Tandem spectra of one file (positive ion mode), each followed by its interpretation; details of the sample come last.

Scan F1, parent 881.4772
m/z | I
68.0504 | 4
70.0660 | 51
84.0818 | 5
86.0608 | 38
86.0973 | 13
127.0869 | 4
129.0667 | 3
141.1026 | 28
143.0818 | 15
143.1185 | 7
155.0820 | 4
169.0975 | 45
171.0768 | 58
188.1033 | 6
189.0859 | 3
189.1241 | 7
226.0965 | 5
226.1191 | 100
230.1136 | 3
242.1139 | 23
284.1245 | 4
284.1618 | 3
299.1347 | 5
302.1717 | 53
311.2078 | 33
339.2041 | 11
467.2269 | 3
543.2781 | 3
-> Small ions: 171.0768 C7H11N2O3+, 169.0975 C8H13N2O2+, 143.1185 C7H15N2O+, 143.0818 C6H11N2O2+, 141.1026 C7H13N2O+, 86.0608 C4H8NO+. tR 286 s.

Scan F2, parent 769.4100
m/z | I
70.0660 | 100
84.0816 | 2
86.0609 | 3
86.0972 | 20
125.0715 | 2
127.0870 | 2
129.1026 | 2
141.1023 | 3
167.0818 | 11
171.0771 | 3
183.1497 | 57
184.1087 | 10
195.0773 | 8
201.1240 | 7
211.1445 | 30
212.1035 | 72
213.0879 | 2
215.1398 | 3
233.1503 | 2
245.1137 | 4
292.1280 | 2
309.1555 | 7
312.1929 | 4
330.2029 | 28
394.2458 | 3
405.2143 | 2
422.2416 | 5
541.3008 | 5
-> Likely formula C34H56N8O12 ([M+H]+, ion C34H57N8O12+). tR 286 s.
Peak formulas, by exact mass: 541.3008 = C24H41N6O8+; 422.2416 = C20H32N5O5+; 330.2029 = C15H28N3O5+; 309.1555 = C13H25O8+; 212.1035 = C9H14N3O3+; 211.1445 = C11H19N2O2+; 201.1240 = C9H17N2O3+; 195.0773 = C9H11N2O3+; 184.1087 = C8H14N3O2+; 183.1497 = C10H19N2O+; 167.0818 = C8H11N2O2+; 86.0972 = C5H12N+; 70.0660 = C4H8N+

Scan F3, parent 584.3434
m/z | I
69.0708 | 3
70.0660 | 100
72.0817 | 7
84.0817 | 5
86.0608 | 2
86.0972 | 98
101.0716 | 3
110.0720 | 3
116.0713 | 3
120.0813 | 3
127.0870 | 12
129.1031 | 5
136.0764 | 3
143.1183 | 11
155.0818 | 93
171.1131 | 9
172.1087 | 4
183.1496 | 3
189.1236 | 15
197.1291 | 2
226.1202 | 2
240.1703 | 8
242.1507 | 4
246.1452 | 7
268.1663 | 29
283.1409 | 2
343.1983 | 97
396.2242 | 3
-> Small ions: 171.1131 C8H15N2O2+, 155.0818 C7H11N2O2+, 143.1183 C7H15N2O+, 127.0870 C6H11N2O+, 86.0972 C5H12N+. Possible markers: 86.0972 (leucine or isoleucine immonium). tR 282 s.

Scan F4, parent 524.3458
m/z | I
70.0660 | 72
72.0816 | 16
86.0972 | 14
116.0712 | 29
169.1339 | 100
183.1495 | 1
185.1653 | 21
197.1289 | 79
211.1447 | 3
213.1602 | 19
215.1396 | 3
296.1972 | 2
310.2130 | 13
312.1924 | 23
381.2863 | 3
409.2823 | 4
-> [M+H]+ of C26H45N5O6; a weak lead is CC(C)CC(NC(=O)C(N)C(C)C)C(=O)N1CCCC1C(=O)NC(C(=O)N1CCCC1C(=O)O)C(C)C or something close to it. Class: Polypeptides. tR 280 s.
Peak formulas, by exact mass: 312.1924 = C15H26N3O4+; 310.2130 = C16H28N3O3+; 213.1602 = C11H21N2O2+; 197.1289 = C10H17N2O2+; 185.1653 = C10H21N2O+; 169.1339 = C9H17N2O+; 116.0712 = C5H10NO2+; 86.0972 = C5H12N+; 72.0816 = C4H10N+; 70.0660 = C4H8N+
Possible structures for C26H45N5O6 [M+H]+ (probability): 0.61 CC(C)CC(NC(=O)C(N)C(C)C)C(=O)N1CCCC1C(=O)NC(C(=O)N1CCCC1C(=O)O)C(C)C; 0.03 CCC(C)C(NC(=O)C(N)C(C)C)C(=O)N1CCCC1C(=O)NC(C(=O)N1CCCC1C(=O)O)C(C)C (in silico); 0.36 not listed

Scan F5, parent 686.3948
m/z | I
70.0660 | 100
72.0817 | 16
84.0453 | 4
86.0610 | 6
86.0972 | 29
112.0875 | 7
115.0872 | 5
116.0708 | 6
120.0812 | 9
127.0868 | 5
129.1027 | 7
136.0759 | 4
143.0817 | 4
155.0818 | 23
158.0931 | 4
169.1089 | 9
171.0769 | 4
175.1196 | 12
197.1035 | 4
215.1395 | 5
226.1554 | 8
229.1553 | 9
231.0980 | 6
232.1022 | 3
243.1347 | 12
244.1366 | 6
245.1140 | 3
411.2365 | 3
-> Small ions: 169.1089 C7H13N4O+, 155.0818 C7H11N2O2+, 129.1027 C6H13N2O+, 127.0868 C6H11N2O+, 120.0812 C8H10N+, 116.0708 C5H10NO2+, 112.0875 C5H10N3+, 86.0972 C5H12N+. Possible markers: 86.0972 (leucine or isoleucine immonium). tR 284 s.

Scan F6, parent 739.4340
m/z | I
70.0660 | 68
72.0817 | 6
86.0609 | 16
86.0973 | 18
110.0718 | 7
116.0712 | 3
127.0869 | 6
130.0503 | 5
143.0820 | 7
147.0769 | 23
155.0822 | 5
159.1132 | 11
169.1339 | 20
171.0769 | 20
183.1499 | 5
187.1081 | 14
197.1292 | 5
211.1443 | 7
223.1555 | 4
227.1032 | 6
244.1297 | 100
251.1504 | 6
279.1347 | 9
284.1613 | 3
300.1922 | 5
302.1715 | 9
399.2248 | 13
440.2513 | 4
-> Best ion formula, uncertain: C34H59N8O10+. This scan alone may not settle the call. tR 284 s.
Peak formulas, by exact mass: 302.1715 = C13H24N3O5+; 300.1922 = C14H26N3O4+; 279.1347 = C14H19N2O4+; 244.1297 = C10H18N3O4+; 227.1032 = C10H15N2O4+; 211.1443 = C11H19N2O2+; 197.1292 = C10H17N2O2+; 187.1081 = C8H15N2O3+; 183.1499 = C10H19N2O+; 171.0769 = C7H11N2O3+; 169.1339 = C9H17N2O+; 159.1132 = C7H15N2O2+; 155.0822 = C7H11N2O2+; 147.0769 = C5H11N2O3+; 143.0820 = C6H11N2O2+; 130.0503 = C5H8NO3+; 127.0869 = C6H11N2O+; 110.0718 = C5H8N3+; 86.0973 = C5H12N+; 86.0609 = C4H8NO+; 72.0817 = C4H10N+; 70.0660 = C4H8N+

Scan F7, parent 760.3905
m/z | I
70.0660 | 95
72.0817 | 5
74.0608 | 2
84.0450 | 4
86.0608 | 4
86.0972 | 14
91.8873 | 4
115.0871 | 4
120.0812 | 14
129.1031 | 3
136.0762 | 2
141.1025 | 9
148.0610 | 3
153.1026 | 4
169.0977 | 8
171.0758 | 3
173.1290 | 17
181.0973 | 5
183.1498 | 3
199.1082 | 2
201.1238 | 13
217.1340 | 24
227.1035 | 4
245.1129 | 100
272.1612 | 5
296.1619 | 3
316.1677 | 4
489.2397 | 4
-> Best ion formula, uncertain: C36H54N7O11+. tR 283 s.
Peak formulas, by exact mass: 489.2397 = C29H33N2O5+; 272.1612 = C12H22N3O4+; 245.1129 = C8H15N5O4+•; 227.1035 = C10H15N2O4+; 217.1340 = C13H17N2O+; 201.1238 = C9H17N2O3+; 181.0973 = C9H13N2O2+; 173.1290 = C8H17N2O2+; 169.0977 = C8H13N2O2+; 141.1025 = C7H13N2O+; 120.0812 = C8H10N+; 86.0972 = C5H12N+; 86.0608 = C4H8NO+; 84.0450 = C4H6NO+; 72.0817 = C4H10N+; 70.0660 = C4H8N+

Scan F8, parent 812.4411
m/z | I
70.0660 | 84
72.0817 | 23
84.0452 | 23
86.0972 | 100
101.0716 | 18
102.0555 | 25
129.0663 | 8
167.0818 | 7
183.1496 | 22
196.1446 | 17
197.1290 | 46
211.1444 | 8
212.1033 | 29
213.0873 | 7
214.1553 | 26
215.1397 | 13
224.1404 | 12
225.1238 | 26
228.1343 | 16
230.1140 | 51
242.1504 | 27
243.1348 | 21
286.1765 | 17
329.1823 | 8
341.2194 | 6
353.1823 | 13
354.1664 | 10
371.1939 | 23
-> Small ions: 167.0818 C8H11N2O2+, 129.0663 C5H9N2O2+, 102.0555 C4H8NO2+, 101.0716 C4H9N2O+, 86.0972 C5H12N+. Possible markers: 86.0972 (leucine or isoleucine immonium). tR 282 s.

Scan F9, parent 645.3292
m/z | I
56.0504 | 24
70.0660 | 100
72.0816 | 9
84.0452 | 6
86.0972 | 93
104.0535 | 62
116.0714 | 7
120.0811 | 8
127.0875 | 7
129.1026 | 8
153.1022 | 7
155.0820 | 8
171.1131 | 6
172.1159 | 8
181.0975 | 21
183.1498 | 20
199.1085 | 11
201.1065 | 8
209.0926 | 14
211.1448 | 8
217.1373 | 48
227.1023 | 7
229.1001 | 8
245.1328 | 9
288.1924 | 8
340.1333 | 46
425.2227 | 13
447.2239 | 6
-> Best ion formula, uncertain: C28H49N6O9S+. tR 287 s.
Peak formulas, by exact mass: 288.1924 = C13H26N3O4+; 217.1373 = C10H21N2OS+; 211.1448 = C11H19N2O2+; 209.0926 = C10H13N2O3+; 201.1065 = C9H17N2OS+; 199.1085 = C9H15N2O3+; 183.1498 = C10H19N2O+; 181.0975 = C9H13N2O2+; 172.1159 = C9H18NS+; 171.1131 = C8H15N2O2+; 155.0820 = C7H11N2O2+; 153.1022 = C8H13N2O+; 129.1026 = C6H13N2O+; 127.0875 = C6H11N2O+; 120.0811 = C8H10N+; 116.0714 = C5H10NO2+; 104.0535 = C4H10NS+; 86.0972 = C5H12N+; 84.0452 = C4H6NO+; 72.0816 = C4H10N+; 70.0660 = C4H8N+; 56.0504 = C3H6N+
Possible structures for C28H48N6O9S [M+H]+ (probability): 0.19 CCC(C)C(NC(=O)C(CCSC)NC(=O)C1CCCN1C(=O)C(N)CCC(=O)O)C(=O)NCC(=O)NC(C(=O)O)C(C)C; 0.81 not listed

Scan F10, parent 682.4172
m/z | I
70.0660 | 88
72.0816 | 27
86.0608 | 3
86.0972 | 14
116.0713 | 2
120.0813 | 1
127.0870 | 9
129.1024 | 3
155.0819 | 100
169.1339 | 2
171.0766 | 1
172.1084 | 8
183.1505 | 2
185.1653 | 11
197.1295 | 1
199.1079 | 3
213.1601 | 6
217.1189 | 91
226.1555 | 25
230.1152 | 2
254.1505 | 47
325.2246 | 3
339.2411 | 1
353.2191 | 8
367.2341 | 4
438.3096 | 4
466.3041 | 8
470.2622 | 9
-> Small ions: 172.1084 C7H14N3O2+, 155.0819 C7H11N2O2+, 127.0870 C6H11N2O+, 86.0972 C5H12N+. tR 279 s.

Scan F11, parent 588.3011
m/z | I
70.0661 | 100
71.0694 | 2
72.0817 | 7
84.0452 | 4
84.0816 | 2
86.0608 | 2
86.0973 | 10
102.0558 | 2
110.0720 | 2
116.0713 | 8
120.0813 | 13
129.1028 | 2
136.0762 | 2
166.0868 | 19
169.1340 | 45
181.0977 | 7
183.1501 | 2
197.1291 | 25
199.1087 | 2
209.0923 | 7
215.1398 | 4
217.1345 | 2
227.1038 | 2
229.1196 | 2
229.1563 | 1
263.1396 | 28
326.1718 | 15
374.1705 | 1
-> Best ion formula, uncertain: C24H42N7O10+. The call may need more than this one scan. tR 278 s.
Peak formulas, by exact mass: 326.1718 = C15H24N3O5+; 263.1396 = C14H19N2O3+; 215.1398 = C10H19N2O3+; 209.0923 = C10H13N2O3+; 197.1291 = C10H17N2O2+; 181.0977 = C9H13N2O2+; 169.1340 = C9H17N2O+; 166.0868 = C9H12NO2+; 120.0813 = C8H10N+; 116.0713 = C5H10NO2+; 86.0973 = C5H12N+; 72.0817 = C4H10N+; 70.0661 = C4H8N+

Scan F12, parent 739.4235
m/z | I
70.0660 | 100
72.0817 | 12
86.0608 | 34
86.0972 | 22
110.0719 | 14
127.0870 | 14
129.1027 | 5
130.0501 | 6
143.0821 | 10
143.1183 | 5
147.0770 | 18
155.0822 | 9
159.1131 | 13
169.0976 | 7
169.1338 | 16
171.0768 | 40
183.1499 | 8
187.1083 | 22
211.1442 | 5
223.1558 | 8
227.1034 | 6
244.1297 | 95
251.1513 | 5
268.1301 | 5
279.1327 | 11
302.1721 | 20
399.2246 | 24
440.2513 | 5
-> Small ions: 171.0768 C7H11N2O3+, 169.1338 C9H17N2O+, 169.0976 C8H13N2O2+, 159.1131 C7H15N2O2+, 155.0822 C7H11N2O2+, 147.0770 C5H11N2O3+, 143.1183 C7H15N2O+, 143.0821 C6H11N2O2+, 130.0501 C5H8NO3+, 127.0870 C6H11N2O+, 110.0719 C5H8N3+, 86.0972 C5H12N+, 86.0608 C4H8NO+. Possible markers: 86.0972 (leucine or isoleucine immonium). tR 285 s.

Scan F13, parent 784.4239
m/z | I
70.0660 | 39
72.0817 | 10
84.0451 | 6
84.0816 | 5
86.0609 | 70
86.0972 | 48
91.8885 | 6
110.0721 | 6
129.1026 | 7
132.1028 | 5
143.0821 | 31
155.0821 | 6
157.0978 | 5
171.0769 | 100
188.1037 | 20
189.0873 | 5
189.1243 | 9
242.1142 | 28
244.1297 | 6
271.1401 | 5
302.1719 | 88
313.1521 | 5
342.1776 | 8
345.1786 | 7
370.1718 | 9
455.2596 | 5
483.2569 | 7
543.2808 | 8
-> Small ions: 171.0769 C7H11N2O3+, 155.0821 C7H11N2O2+, 143.0821 C6H11N2O2+, 129.1026 C6H13N2O+, 110.0721 C5H8N3+, 86.0972 C5H12N+, 84.0451 C4H6NO+. Possible markers: 86.0972 (leucine or isoleucine immonium). tR 280 s.

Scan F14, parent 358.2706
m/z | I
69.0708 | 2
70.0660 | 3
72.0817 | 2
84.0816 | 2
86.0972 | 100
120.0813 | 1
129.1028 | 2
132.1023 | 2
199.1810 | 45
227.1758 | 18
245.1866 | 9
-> Likely formula C18H35N3O4 ([M+H]+, ion C18H36N3O4+). tR 282 s.
Peak formulas, by exact mass: 245.1866 = C12H25N2O3+ (C6H11NO lost); 227.1758 = C12H23N2O2+ (C6H13NO2 lost); 199.1810 = C11H23N2O+ (C7H13NO3 lost); 86.0972 = C5H12N+
Possible structures for C18H35N3O4 [M+H]+ (probability): 0.15 Leu-leu-leu, CC(C)CC(N)C(=O)NC(CC(C)C)C(=O)NC(CC(C)C)C(=O)O; 0.04 Ile-Ile-Ile, CCC(C)C(N)C(=O)NC(C(=O)NC(C(=O)O)C(C)CC)C(C)CC; 0.81 not listed

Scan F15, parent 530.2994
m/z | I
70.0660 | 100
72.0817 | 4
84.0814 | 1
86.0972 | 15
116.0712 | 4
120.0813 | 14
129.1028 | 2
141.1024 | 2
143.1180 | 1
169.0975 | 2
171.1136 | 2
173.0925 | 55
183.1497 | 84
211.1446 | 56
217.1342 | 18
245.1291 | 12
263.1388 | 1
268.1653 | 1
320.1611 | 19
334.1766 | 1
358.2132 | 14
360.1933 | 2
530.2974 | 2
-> Likely formula C27H39N5O6 ([M+H]+, ion C27H40N5O6+). Class: Polypeptides. tR 282 s.
Peak formulas, by exact mass: 530.2974 = precursor; 358.2132 = C20H28N3O3+ (C7H12N2O3 lost); 320.1611 = C16H22N3O4+; 245.1291 = C14H17N2O2+; 217.1342 = C13H17N2O+; 211.1446 = C11H19N2O2+; 183.1497 = C10H19N2O+; 173.0925 = C7H13N2O3+; 120.0813 = C8H10N+; 116.0712 = C5H10NO2+; 86.0972 = C5H12N+; 72.0817 = C4H10N+; 70.0660 = C4H8N+
Possible structures for C27H39N5O6 [M+H]+ (probability): 0.30 CC(NC(=O)C(N)C(C)C)C(=O)N1CCCC1C(=O)NC(Cc1ccccc1)C(=O)N1CCCC1C(=O)O; 0.70 not listed

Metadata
Source: Bifidobacterium longum
Acquired on: Q Exactive
Sample: strain: ATCC 15697; time: 18 h; method: C18 reverse phase, positive ESI, Q Exactive; extract: methanol-water 4:1; treatment: no chemical mixture (control)
Title: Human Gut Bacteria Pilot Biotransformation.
